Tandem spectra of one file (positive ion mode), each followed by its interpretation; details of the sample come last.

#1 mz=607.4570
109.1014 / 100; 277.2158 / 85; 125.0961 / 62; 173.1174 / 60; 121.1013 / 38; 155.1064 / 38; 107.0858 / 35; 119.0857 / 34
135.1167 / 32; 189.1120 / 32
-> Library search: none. Formula: undetermined. By mass alone: 173.1174 C9H17O3+, 155.1064 C9H15O2+, 135.1167 C10H15+, 125.0961 C8H13O+, 119.0857 C9H11+, 109.1014 C8H13+, 107.0858 C8H11+. tR 4.8 min.

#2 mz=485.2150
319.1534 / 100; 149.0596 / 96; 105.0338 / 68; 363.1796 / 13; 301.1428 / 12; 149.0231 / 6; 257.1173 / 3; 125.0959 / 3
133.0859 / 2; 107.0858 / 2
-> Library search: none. Formula: undetermined. tR 5.1 min.

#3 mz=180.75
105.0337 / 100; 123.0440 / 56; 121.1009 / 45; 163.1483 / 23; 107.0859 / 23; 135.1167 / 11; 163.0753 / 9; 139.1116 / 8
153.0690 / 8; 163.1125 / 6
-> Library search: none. Formula: undetermined. tR 5.5 min.

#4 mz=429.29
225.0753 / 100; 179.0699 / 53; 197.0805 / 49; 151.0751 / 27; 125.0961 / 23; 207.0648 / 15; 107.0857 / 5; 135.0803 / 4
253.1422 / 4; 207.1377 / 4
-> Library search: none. Formula: undetermined. By mass alone: 125.0961 C8H13O+, 107.0857 C8H11+. tR 6.4 min.

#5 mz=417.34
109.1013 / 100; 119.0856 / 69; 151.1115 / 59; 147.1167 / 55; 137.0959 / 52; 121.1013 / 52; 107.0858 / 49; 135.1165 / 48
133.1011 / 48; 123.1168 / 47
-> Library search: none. Formula: undetermined. By mass alone: 151.1115 C10H15O+, 147.1167 C11H15+, 137.0959 C9H13O+, 135.1165 C10H15+, 133.1011 C10H13+, 123.1168 C9H15+, 119.0856 C9H11+, 109.1013 C8H13+, 107.0858 C8H11+. tR 4.8 min.

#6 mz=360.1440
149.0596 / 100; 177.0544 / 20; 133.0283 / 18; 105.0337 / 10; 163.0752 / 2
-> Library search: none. Formula: undetermined. tR 4.6 min.

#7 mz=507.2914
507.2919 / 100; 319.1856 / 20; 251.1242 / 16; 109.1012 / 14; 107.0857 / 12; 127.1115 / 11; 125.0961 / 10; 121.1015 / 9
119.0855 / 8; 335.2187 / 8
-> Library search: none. Formula: undetermined. By mass alone: 127.1115 C8H15O+, 125.0961 C8H13O+, 119.0855 C9H11+, 109.1012 C8H13+, 107.0857 C8H11+. tR 4.7 min.

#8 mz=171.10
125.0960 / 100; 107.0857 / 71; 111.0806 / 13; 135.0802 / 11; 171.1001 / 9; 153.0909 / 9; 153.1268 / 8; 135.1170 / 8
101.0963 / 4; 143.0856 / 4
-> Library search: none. Formula: undetermined. By mass alone: 125.0960 C8H13O+, 111.0806 C7H11O+, 107.0857 C8H11+. tR 4.5 min.

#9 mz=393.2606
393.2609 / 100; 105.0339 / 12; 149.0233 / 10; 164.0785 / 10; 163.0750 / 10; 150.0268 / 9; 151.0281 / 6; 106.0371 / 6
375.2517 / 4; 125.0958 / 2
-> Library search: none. Formula: undetermined. By mass alone: 125.0958 C8H13O+. tR 5.1 min.

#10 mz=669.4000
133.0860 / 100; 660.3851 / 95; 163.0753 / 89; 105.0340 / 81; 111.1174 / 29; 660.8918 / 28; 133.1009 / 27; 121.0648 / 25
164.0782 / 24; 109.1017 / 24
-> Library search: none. Formula: undetermined. By mass alone: 133.1009 C10H13+, 133.0860 C6H13O3+, 121.0648 C8H9O+, 111.1174 C8H15+, 109.1017 C8H13+. Possible markers: 133.0860 (polyethylene glycol unit). tR 5.5 min.

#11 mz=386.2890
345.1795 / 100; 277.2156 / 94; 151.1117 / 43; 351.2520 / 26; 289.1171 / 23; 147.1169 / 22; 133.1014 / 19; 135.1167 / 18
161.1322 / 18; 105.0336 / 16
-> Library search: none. Formula: undetermined. By mass alone: 161.1322 C12H17+, 151.1117 C10H15O+, 147.1169 C11H15+, 135.1167 C10H15+, 133.1014 C10H13+. tR 5.2 min.

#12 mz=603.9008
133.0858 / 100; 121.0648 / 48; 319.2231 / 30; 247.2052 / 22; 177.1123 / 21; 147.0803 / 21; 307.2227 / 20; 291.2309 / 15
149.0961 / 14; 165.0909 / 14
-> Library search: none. Formula: undetermined. By mass alone: 149.0961 C10H13O+, 133.0858 C6H13O3+, 121.0648 C8H9O+. Possible markers: 133.0858 (polyethylene glycol unit). tR 5.8 min.

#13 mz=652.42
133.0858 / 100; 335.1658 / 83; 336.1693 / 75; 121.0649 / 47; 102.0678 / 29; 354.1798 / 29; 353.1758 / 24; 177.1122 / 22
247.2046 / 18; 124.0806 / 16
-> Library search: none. Formula: undetermined. By mass alone: 133.0858 C6H13O3+, 121.0649 C8H9O+. Possible markers: 133.0858 (polyethylene glycol unit). tR 5.6 min.

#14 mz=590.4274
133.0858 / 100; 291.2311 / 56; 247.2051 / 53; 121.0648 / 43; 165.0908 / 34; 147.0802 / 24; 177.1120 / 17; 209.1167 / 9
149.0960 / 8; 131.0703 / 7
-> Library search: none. Formula: undetermined. By mass alone: 149.0960 C10H13O+, 133.0858 C6H13O3+, 131.0703 C6H11O3+, 121.0648 C8H9O+. Possible markers: 133.0858 (polyethylene glycol unit). tR 5.8 min.

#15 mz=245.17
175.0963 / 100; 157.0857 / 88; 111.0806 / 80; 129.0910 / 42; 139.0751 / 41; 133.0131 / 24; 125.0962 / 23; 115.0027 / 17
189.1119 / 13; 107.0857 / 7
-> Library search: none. Formula: undetermined. By mass alone: 125.0962 C8H13O+, 111.0806 C7H11O+. tR 4.6 min.

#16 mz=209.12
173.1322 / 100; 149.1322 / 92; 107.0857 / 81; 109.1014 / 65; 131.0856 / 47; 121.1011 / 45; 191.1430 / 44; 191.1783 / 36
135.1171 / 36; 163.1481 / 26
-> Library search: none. Formula: undetermined. tR 5.4 min.

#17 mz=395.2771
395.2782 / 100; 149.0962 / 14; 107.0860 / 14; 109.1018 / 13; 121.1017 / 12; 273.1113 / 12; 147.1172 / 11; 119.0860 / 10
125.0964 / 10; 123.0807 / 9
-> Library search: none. Formula: undetermined. By mass alone: 149.0962 C10H13O+, 147.1172 C11H15+, 125.0964 C8H13O+, 123.0807 C8H11O+, 119.0860 C9H11+, 107.0860 C8H11+. tR 5.2 min.

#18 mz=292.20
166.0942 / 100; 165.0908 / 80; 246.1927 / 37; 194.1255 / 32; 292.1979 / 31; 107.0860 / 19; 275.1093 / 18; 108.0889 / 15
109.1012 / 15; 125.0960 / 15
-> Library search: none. Formula: undetermined. By mass alone: 125.0960 C8H13O+, 109.1012 C8H13+, 107.0860 C8H11+. tR 5.3 min.

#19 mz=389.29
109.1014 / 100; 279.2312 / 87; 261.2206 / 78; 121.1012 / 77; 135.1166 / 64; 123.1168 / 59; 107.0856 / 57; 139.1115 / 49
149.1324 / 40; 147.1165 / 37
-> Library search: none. Formula: undetermined. By mass alone: 149.1324 C11H17+, 147.1165 C11H15+, 139.1115 C9H15O+, 135.1166 C10H15+, 123.1168 C9H15+, 109.1014 C8H13+, 107.0856 C8H11+. tR 4.5 min.

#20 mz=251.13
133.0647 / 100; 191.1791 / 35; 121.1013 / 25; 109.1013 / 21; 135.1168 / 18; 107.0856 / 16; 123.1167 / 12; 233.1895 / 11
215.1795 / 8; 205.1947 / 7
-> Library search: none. Formula: undetermined. By mass alone: 135.1168 C10H15+, 123.1167 C9H15+, 109.1013 C8H13+, 107.0856 C8H11+. tR 5.3 min.

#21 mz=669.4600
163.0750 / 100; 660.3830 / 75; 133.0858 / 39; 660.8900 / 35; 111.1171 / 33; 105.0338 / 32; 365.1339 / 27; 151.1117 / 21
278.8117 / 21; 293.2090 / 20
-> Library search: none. Formula: undetermined. By mass alone: 151.1117 C10H15O+, 133.0858 C6H13O3+, 111.1171 C8H15+. Possible markers: 133.0858 (polyethylene glycol unit). tR 5.5 min.

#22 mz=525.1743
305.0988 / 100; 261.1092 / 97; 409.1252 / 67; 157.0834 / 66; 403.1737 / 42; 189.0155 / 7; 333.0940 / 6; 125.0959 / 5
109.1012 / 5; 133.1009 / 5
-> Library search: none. Formula: undetermined. By mass alone: 125.0959 C8H13O+, 109.1012 C8H13+. tR 5.1 min.

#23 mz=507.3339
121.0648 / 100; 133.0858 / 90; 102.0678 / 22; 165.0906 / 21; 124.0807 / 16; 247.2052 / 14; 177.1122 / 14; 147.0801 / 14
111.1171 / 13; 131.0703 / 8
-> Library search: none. Formula: undetermined. By mass alone: 133.0858 C6H13O3+, 131.0703 C6H11O3+, 121.0648 C8H9O+, 111.1171 C8H15+. Possible markers: 133.0858 (polyethylene glycol unit). tR 5.7 min.

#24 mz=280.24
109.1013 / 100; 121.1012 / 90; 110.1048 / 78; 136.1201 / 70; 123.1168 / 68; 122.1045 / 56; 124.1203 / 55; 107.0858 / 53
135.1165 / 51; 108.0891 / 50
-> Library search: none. Formula: undetermined. By mass alone: 135.1165 C10H15+, 123.1168 C9H15+, 109.1013 C8H13+, 107.0858 C8H11+. tR 4.6 min.

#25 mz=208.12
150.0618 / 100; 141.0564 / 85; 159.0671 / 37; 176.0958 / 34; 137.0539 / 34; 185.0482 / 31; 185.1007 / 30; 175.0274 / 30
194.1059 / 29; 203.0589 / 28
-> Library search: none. Formula: undetermined. tR 5.6 min.

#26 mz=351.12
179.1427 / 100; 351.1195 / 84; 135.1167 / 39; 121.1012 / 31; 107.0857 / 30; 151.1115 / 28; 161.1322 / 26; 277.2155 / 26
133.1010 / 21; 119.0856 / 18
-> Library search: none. Formula: undetermined. By mass alone: 161.1322 C12H17+, 151.1115 C10H15O+, 135.1167 C10H15+, 133.1010 C10H13+, 119.0856 C9H11+, 107.0857 C8H11+. tR 5.1 min.

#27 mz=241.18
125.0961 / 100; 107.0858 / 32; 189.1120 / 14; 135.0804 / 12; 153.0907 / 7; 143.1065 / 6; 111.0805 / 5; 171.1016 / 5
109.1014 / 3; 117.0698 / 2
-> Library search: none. Formula: undetermined. By mass alone: 143.1065 C8H15O2+, 125.0961 C8H13O+, 111.0805 C7H11O+, 107.0858 C8H11+. tR 5.0 min.

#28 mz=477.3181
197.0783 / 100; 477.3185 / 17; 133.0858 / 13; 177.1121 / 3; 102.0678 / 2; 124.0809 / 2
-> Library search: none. Formula: undetermined. By mass alone: 133.0858 C6H13O3+. tR 6.4 min.

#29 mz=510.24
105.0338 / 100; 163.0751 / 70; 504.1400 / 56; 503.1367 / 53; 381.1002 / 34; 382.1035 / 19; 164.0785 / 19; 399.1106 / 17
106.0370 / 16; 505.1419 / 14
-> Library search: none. Formula: undetermined. tR 5.5 min.

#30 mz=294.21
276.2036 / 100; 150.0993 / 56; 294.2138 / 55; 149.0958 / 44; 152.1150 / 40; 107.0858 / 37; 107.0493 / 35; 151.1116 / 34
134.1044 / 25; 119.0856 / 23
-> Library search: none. Formula: undetermined. tR 4.6 min.

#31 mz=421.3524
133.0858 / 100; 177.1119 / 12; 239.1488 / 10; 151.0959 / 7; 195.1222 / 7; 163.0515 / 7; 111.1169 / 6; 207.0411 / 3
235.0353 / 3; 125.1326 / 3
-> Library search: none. Formula: undetermined. By mass alone: 133.0858 C6H13O3+, 111.1169 C8H15+. Possible markers: 133.0858 (polyethylene glycol unit). tR 5.8 min.

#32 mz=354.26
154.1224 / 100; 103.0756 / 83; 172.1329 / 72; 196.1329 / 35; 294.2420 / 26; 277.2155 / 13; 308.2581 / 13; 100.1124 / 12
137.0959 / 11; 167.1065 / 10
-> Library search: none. Formula: undetermined. By mass alone: 172.1329 C9H18NO2+, 154.1224 C9H16NO+, 137.0959 C9H13O+, 103.0756 C5H11O2+, 100.1124 C6H14N+. tR 4.8 min.

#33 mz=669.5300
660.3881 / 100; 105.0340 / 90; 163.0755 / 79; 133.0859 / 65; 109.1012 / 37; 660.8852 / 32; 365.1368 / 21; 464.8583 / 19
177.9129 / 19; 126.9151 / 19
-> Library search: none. Formula: undetermined. By mass alone: 133.0859 C6H13O3+, 109.1012 C8H13+. Possible markers: 133.0859 (polyethylene glycol unit). tR 5.5 min.

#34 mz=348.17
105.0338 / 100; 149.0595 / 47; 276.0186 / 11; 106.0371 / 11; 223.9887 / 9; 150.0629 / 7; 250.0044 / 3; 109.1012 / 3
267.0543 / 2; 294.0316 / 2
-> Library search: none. Formula: undetermined. tR 4.9 min.

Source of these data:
The study covers: Homo sapiens, Felis catus
Instrument: qExactive
Extract: 70% methanol swab extract
Method: C18 reversed phase, positive mode, QExactive, data-dependent MS/MS
Study: Fermentation Festival Samples GNPS
